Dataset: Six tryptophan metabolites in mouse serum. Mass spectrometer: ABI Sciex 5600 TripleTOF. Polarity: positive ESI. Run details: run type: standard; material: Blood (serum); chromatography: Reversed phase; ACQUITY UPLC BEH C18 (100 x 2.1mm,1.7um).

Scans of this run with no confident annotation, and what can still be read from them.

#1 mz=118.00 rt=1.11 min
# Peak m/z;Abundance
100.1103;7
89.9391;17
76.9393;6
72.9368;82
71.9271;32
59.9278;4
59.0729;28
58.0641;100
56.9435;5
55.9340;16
Reads as inorganic or metal-containing ion. (p = 0.80)

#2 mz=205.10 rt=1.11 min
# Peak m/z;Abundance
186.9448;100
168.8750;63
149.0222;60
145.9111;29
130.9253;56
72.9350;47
Reads as inorganic or metal-containing ion. A better scan would help confirm this. (p = 0.78) The spectrum may be mixed.

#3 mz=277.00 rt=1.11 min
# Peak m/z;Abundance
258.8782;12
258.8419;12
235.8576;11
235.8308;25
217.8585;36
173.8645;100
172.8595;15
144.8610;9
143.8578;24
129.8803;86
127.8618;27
Reads as inorganic or metal-containing ion. (p = 0.80)

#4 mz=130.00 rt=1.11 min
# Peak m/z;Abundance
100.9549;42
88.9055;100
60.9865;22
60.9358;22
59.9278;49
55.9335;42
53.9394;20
Reads as inorganic or metal-containing ion. (p = 0.80)

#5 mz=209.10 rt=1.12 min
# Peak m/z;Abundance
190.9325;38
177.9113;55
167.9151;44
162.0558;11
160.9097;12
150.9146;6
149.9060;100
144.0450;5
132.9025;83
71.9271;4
Reads as inorganic or metal-containing ion. (p = 0.80)

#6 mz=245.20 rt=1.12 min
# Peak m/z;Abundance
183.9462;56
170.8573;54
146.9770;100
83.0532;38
Reads as inorganic or metal-containing ion. A better scan would help confirm this. (p = 0.78)

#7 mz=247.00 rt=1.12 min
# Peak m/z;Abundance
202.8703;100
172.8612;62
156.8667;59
Reads as inorganic or metal-containing ion. A better scan would help confirm this. (p = 0.78)

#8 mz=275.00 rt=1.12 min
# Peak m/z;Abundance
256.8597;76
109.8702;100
Reads as inorganic or metal-containing ion. A better scan would help confirm this. (p = 0.78)

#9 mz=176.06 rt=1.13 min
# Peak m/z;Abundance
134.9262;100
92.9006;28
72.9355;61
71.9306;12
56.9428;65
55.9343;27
Reads as inorganic or metal-containing ion. (p = 0.80)

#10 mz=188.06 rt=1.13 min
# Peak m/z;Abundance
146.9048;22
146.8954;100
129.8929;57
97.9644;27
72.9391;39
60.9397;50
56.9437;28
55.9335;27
Reads as inorganic or metal-containing ion. (p = 0.80)

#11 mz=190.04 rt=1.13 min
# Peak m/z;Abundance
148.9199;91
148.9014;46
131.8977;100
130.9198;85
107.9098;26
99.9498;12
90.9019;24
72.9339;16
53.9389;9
Reads as inorganic or metal-containing ion. A better scan would help confirm this. (p = 0.78)

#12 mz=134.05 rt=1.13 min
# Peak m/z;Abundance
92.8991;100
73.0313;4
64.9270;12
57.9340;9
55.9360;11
Reads as inorganic or metal-containing ion. (p = 0.80)

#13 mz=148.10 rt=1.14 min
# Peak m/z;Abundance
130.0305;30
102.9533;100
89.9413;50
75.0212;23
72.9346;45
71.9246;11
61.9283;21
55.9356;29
Reads as inorganic or metal-containing ion. A better scan would help confirm this. (p = 0.78)

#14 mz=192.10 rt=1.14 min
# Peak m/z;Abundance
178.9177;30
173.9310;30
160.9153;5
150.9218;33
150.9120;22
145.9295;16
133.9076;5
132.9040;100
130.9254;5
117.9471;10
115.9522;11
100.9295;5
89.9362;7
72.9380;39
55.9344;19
Reads as inorganic or metal-containing ion. (p = 0.80)

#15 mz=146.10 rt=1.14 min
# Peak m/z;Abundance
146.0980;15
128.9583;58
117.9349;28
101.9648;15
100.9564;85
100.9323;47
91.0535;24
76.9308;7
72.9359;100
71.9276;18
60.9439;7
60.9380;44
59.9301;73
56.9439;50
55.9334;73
Reads as inorganic or metal-containing ion. (p = 0.80)

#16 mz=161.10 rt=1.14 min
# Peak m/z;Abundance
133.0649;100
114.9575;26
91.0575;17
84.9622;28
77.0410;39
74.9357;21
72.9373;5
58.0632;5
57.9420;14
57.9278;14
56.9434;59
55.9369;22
Reads as inorganic or metal-containing ion. A better scan would help confirm this. (p = 0.78)
